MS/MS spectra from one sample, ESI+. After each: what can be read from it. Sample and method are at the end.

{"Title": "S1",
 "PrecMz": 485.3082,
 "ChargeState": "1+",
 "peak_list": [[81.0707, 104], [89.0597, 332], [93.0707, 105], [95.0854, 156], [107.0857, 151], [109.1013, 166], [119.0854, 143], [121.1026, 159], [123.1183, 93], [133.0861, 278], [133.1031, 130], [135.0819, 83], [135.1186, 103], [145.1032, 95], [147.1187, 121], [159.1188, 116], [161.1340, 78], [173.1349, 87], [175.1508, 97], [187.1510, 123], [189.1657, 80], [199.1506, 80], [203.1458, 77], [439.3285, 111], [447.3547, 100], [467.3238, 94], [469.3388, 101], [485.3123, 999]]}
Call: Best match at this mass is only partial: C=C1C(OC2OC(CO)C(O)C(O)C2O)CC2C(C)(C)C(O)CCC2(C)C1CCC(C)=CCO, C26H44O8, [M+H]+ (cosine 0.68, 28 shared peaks). No confident formula. By mass alone: 133.0861 C6H13O3+, 119.0854 C9H11+, 109.1013 C8H13+, 107.0857 C8H11+, 95.0854 C7H11+, 93.0707 C7H9+, 89.0597 C4H9O2+, 81.0707 C6H9+. Often a marker: 133.0861 (polyethylene glycol unit), 89.0597 (polyethylene glycol unit); isomers are possible. Observed at 297 s.

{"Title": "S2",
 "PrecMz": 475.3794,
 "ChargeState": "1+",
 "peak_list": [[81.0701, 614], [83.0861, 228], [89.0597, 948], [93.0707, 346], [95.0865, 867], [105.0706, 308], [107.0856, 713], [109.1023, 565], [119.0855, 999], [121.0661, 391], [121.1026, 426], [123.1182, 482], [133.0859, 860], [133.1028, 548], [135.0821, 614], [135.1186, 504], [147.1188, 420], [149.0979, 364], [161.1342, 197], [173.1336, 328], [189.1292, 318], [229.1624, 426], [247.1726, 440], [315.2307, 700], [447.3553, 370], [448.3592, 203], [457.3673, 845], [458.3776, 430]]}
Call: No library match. No confident formula. Losses from the precursor: H2O to 457.3673. By mass alone: 119.0855 C9H11+, 107.0856 C8H11+, 105.0706 C8H9+, 93.0707 C7H9+, 89.0597 C4H9O2+, 83.0861 C6H11+, 81.0701 C6H9+. Often a marker: 89.0597 (polyethylene glycol unit); isomers are possible. Observed at 298 s.

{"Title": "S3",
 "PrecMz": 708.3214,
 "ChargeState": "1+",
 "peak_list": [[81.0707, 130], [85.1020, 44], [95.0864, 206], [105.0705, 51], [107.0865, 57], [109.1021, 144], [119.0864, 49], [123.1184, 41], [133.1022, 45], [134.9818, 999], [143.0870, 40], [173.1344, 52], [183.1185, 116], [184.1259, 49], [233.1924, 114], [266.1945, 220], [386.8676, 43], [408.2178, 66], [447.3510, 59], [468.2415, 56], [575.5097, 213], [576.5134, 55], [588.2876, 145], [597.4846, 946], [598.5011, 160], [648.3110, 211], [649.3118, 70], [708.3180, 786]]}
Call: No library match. No confident formula. By mass alone: 105.0705 C8H9+, 95.0864 C7H11+, 81.0707 C6H9+. Observed at 298 s.

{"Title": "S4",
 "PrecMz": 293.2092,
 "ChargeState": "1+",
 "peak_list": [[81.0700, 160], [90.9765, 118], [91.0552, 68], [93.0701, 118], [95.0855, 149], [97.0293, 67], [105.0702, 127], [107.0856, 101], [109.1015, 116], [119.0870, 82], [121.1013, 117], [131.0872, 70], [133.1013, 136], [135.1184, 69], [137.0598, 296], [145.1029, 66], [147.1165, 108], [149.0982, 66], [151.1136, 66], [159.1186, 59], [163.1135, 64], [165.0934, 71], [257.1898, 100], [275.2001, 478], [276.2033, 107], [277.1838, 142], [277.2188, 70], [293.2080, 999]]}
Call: Tentative composition C16H30NaO3+. Possibly formed in the source. Observed at 299 s.

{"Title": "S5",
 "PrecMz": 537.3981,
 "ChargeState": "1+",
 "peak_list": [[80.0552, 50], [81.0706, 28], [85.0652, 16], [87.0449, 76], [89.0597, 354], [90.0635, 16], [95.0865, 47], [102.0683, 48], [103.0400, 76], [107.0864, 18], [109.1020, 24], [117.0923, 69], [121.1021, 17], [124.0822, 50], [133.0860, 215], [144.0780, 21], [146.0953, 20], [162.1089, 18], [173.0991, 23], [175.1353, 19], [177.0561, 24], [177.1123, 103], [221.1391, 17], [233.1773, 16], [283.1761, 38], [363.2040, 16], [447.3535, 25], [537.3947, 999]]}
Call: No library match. No confident formula. By mass alone: 109.1020 C8H13+, 107.0864 C8H11+, 95.0865 C7H11+, 89.0597 C4H9O2+, 87.0449 C4H7O2+, 81.0706 C6H9+. Often a marker: 89.0597 (polyethylene glycol unit); isomers are possible. Observed at 299 s.

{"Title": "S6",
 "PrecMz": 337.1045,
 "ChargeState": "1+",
 "peak_list": [[81.0700, 26, "C6H9+"], [83.0860, 6, "C6H11+"], [89.0605, 14], [93.0704, 6, "C7H9+"], [95.0855, 28, "C7H11+"], [107.0861, 11, "C8H11+"], [109.1022, 18], [121.1022, 5, "C9H13+"], [133.1019, 6, "C10H13+"], [135.1181, 11], [301.2206, 5], [337.1043, 999, "C18H18NaO5+ (precursor)"]]}
Call: C18H18NaO5+; most likely C18H18O5 as [M+Na]+. No structure assigned. Estimated probability 0.78. Observed at 300 s.

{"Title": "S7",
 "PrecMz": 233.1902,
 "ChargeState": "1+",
 "peak_list": [[81.0704, 6, "C6H9+"], [85.1017, 8, "C6H13+"], [88.0221, 21], [89.0447, 5], [89.0604, 15], [105.0708, 7, "C8H9+"], [107.0708, 8], [107.0864, 7, "C8H11+"], [109.1021, 6, "C8H13+"], [110.0720, 8], [119.0864, 9, "C9H11+"], [124.0883, 34], [133.1019, 8, "C10H13+"], [147.1178, 7, "C11H15+ (loss of C5H10O)"], [151.0990, 10], [159.1176, 6, "C12H15+ (loss of C4H10O)"], [161.0614, 8], [179.1087, 12], [193.1326, 7], [217.1586, 113, "C15H21O+ (loss of CH4)"], [217.1946, 6], [218.1641, 11], [219.0986, 6], [233.1900, 999, "C16H25O+ (precursor)"]]}
Call: Tentative composition C16H25O+. Estimated probability 0.52. Observed at 300 s.
Chance of each structure for C16H24O [M+H]+: 1-(3,5-ditert-butylphenyl)ethanone, CC(=O)c1cc(C(C)(C)C)cc(C(C)(C)C)c1 (0.16); not listed (0.84)

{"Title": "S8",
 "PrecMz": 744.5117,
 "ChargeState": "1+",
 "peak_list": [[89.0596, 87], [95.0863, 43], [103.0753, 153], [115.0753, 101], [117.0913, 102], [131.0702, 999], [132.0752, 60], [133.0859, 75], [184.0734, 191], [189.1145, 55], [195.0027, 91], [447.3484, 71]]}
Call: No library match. No confident formula. By mass alone: 117.0913 C6H13O2+, 89.0596 C4H9O2+. Observed at 302 s.

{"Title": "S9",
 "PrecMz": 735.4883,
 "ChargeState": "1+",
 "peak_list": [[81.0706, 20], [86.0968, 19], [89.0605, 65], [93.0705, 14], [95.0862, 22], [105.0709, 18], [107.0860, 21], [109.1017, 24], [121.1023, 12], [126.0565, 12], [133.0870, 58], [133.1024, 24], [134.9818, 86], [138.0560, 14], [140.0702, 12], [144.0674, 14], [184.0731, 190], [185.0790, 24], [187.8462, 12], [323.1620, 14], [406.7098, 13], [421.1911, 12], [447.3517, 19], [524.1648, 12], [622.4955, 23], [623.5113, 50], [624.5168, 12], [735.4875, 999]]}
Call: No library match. No confident formula. By mass alone: 109.1017 C8H13+, 107.0860 C8H11+, 95.0862 C7H11+, 93.0705 C7H9+, 89.0605 C4H9O2+, 86.0968 C5H12N+, 81.0706 C6H9+. Often a marker: 89.0605 (polyethylene glycol unit); isomers are possible. Observed at 302 s.

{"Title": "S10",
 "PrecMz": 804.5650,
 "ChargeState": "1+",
 "peak_list": [[86.0965, 55], [103.0753, 136, "C5H11O2+"], [117.0909, 116, "C6H13O2+"], [131.0702, 999, "C6H11O3+"], [132.0736, 71], [146.9817, 123], [175.1330, 45, "C9H19O3+"], [189.1124, 57, "C9H17O4+"], [447.3468, 52], [621.4841, 48]]}
Call: Tentative composition C39H82NO15+. A better scan would help confirm this. Estimated probability 0.74. Observed at 302 s.

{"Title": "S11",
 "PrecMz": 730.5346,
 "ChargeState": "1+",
 "peak_list": [[81.0700, 212, "C6H9+"], [87.0448, 62, "C4H7O2+"], [93.0708, 68, "C7H9+"], [95.0856, 206, "C7H11+"], [97.0649, 239, "C6H9O+"], [99.0811, 59, "C6H11O+"], [107.0867, 80], [109.1023, 90], [115.0753, 999, "C6H11O2+"], [116.0798, 70], [117.0910, 604, "C6H13O2+"], [121.1023, 101], [133.0876, 88], [135.1172, 48, "C10H15+"], [175.1329, 199, "C9H19O3+"], [184.0731, 359, "C5H15NO4P+"], [233.1782, 93], [447.3569, 121], [575.5162, 99, "C34H72O4P+"], [589.5292, 66, "C35H74O4P+"], [600.5082, 222, "C35H71NO4P+"], [601.5161, 265, "C39H69O4+"], [602.5206, 145]]}
Call: Tentative composition C40H77NO8P+. A better scan would help confirm this. Estimated probability 0.74. Observed at 303 s.

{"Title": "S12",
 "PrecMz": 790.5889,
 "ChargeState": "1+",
 "peak_list": [[99.0804, 52, "C6H11O+"], [101.0960, 45, "C6H13O+"], [115.0753, 146, "C6H11O2+"], [117.0909, 999, "C6H13O2+"], [118.0942, 64], [175.1328, 349, "C9H19O3+"], [176.1362, 42], [233.1745, 125, "C12H25O4+"], [447.3466, 82]]}
Call: [M+NH4]+ of C39H80O14, probably CC(O)COC(C)COC(C)COC(C)COC(C)COC(C)COC(C)COC(C)COC(C)COC(C)COC(C)COC(C)COC(C)CO. Class: Organooxygen compounds. Estimated probability 0.76. Observed at 304 s.
Chance of each structure for C39H80O14 [M+NH4]+: CC(O)COC(C)COC(C)COC(C)COC(C)COC(C)COC(C)COC(C)COC(C)COC(C)COC(C)COC(C)COC(C)CO (0.76); not listed (0.24)

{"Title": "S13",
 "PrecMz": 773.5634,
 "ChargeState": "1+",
 "peak_list": [[99.0804, 55, "C6H11O+"], [101.0961, 52, "C6H13O+"], [115.0753, 192, "C6H11O2+"], [117.0910, 999, "C6H13O2+"], [118.0943, 63], [175.1329, 287, "C9H19O3+"], [184.0733, 159, "C9H12O4+•"], [233.1783, 74], [447.3466, 131], [448.3516, 48]]}
Call: Tentatively CC(O)COC(C)COC(C)COC(C)COC(C)COC(C)COC(C)COC(C)COC(C)COC(C)COC(C)COC(C)COC(C)CO (C39H80O14, [M+H]+). Class: Organooxygen compounds. Estimated probability 0.64. Observed at 304 s.
Chance of each structure for C39H80O14 [M+H]+: CC(O)COC(C)COC(C)COC(C)COC(C)COC(C)COC(C)COC(C)COC(C)COC(C)COC(C)COC(C)COC(C)CO (0.64); not listed (0.36)

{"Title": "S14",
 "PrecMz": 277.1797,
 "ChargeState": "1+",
 "peak_list": [[95.0863, 42, "C7H11+"], [109.1023, 44], [121.1011, 53, "C9H13+"], [146.0618, 40], [147.0440, 742, "C9H7O2+"], [148.0492, 80], [165.0546, 999, "C9H9O3+"], [166.0577, 122], [202.1224, 130], [203.1093, 206], [203.1293, 60], [220.0966, 95], [221.1174, 427, "C13H17O3+ (loss of C4H8)"], [222.1208, 64], [259.1685, 51, "C17H23O2+ (loss of H2O)"], [260.1325, 42], [261.1350, 75]]}
Call: Tentatively 3,5-Di-tert-butyl-4-hydroxycinnamic acid, (E)-, CC(C)(C)c1cc(C=CC(=O)O)cc(C(C)(C)C)c1O (C17H24O3, [M+H]+). Class: Cinnamic acids and derivatives. Estimated probability 0.67. Observed at 305 s.
Chance of each structure for C17H24O3 [M+H]+: 3,5-Di-tert-butyl-4-hydroxycinnamic acid, (E)-, CC(C)(C)c1cc(C=CC(=O)O)cc(C(C)(C)C)c1O (0.67); 6,8-ditert-butyl-2-hydroxy-2,3-dihydrochromen-4-one, CC(C)(C)c1cc2c(c(C(C)(C)C)c1)OC(O)CC2=O (0.04); not listed (0.29)

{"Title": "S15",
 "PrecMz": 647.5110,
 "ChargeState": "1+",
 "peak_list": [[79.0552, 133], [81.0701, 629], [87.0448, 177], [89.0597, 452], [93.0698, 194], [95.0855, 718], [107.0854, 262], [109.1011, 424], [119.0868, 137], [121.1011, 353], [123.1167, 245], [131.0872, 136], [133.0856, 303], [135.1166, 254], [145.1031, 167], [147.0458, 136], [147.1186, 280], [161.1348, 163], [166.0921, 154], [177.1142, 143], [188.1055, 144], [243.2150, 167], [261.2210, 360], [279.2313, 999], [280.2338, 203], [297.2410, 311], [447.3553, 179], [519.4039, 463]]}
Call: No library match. No confident formula. By mass alone: 135.1166 C10H15+, 123.1167 C9H15+, 121.1011 C9H13+, 109.1011 C8H13+, 107.0854 C8H11+, 95.0855 C7H11+, 93.0698 C7H9+, 89.0597 C4H9O2+, 87.0448 C4H7O2+, 81.0701 C6H9+. Often a marker: 89.0597 (polyethylene glycol unit); isomers are possible. Observed at 305 s.

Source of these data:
Sample origin: Zea mays with Bacillus subtilis
MS platform: Q-Exactive
Preparation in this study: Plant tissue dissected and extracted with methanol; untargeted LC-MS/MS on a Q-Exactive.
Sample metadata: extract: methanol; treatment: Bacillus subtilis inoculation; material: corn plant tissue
Title: Corn-Bacillus Interaction V
Keywords: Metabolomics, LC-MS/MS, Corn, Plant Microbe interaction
